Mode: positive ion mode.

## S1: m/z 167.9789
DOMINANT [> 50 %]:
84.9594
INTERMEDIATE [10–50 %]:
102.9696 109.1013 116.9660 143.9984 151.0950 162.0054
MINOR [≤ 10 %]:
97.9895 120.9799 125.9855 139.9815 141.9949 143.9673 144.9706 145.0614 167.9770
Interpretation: Reads as inorganic or metal-containing ion. RT 0.6 min.

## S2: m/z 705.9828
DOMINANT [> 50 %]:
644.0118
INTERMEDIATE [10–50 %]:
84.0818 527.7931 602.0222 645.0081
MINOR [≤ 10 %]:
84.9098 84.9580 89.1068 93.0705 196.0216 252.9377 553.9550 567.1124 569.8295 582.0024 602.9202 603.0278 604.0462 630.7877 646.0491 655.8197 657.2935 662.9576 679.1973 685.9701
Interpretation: By mass alone: 93.0705 C7H9+, 89.1068 C4H13N2+. RT 0.7 min.

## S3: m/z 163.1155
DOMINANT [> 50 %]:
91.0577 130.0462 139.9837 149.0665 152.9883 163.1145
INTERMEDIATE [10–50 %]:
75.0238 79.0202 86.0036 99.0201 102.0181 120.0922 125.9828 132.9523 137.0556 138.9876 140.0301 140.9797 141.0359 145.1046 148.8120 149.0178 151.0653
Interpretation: Precursor loses H2O to 145.1046. RT 2.3 min.

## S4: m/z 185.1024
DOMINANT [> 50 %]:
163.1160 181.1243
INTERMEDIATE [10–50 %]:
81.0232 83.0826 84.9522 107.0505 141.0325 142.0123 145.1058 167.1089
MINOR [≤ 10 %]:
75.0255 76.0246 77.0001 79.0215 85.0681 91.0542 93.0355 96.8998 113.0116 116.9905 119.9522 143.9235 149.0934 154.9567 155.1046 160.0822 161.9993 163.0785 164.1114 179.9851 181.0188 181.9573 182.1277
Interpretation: Not annotated. RT 2.5 min.

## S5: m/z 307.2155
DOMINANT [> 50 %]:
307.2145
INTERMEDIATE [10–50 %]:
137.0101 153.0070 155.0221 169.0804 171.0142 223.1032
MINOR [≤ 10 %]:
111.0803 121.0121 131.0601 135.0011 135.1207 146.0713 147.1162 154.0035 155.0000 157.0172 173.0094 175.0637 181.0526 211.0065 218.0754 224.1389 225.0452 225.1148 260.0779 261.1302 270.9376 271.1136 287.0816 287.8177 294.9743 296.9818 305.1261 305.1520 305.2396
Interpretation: By mass alone: 147.1162 C11H15+, 131.0601 C8H7N2+. RT 2.8 min.

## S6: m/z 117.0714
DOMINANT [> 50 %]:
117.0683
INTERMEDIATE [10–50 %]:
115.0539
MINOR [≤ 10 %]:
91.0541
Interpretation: The ion is C9H9+. RT 2.8 min.

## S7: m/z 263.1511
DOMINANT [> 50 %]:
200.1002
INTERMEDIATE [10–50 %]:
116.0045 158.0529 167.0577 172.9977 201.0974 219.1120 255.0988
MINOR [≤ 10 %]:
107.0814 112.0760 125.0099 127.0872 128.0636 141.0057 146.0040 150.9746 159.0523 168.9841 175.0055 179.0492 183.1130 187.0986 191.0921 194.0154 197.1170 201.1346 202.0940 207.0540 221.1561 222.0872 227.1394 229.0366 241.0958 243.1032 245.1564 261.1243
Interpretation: By mass alone: 127.0872 C6H11N2O+, 112.0760 C6H10NO+. RT 3.0 min.

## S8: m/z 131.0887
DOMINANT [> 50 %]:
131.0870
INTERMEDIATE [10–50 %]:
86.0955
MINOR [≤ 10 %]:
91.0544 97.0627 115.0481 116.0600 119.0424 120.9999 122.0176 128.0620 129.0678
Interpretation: No annotation. RT 3.2 min.

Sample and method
Mass spectrometer: maXis
Study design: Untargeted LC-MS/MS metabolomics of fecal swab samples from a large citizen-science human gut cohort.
Run type: blank
Data set: AmericanGut3K dataset
MassIVE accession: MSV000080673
